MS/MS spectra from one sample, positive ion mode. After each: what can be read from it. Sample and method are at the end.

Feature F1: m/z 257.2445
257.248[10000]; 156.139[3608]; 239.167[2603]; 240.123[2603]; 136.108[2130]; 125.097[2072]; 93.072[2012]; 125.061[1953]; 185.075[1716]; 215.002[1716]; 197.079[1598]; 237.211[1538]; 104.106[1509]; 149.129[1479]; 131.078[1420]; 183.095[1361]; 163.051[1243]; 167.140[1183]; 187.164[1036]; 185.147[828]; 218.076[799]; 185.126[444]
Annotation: Not annotated. It comes off at 128 s.

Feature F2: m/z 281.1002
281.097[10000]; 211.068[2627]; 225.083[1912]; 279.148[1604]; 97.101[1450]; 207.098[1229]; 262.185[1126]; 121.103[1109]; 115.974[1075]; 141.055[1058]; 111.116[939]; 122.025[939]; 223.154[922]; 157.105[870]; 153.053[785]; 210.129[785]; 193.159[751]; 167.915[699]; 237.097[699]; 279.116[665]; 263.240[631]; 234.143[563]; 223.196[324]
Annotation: Fragments with one fitting formula: 111.116 C8H15+, 97.101 C7H13+. It comes off at 204 s.

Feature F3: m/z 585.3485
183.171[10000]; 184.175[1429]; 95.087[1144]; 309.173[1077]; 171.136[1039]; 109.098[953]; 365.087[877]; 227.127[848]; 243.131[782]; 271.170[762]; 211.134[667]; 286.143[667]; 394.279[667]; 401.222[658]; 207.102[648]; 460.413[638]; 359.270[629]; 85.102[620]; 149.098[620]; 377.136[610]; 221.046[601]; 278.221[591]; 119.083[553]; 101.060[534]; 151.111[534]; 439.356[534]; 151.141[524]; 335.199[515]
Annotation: Fragments with one fitting formula: 95.087 C7H11+, 85.102 C6H13+. It comes off at 304 s.

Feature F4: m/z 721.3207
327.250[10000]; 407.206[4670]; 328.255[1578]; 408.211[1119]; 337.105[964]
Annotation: No confident match or formula. It comes off at 329 s.

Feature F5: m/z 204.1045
204.105[10000] [precursor]; 187.078[2297] [C9H15O2S+ (NH3 lost)]; 169.086[1011]; 169.118[873]; 169.064[750]; 158.099[475] [C8H16NS+ (CH2O2 lost)]; 196.061[214]
Annotation: Ion formula probably C9H18NO2S+. (p = 0.51). It comes off at 167 s.

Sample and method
Source: Homo sapiens
MS platform: maXis
Preparation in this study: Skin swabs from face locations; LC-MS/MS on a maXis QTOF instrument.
Sample metadata: time: day 1, 0 hours after first use; treatment: Colgate facial cleanser; material: facial skin swab
Study: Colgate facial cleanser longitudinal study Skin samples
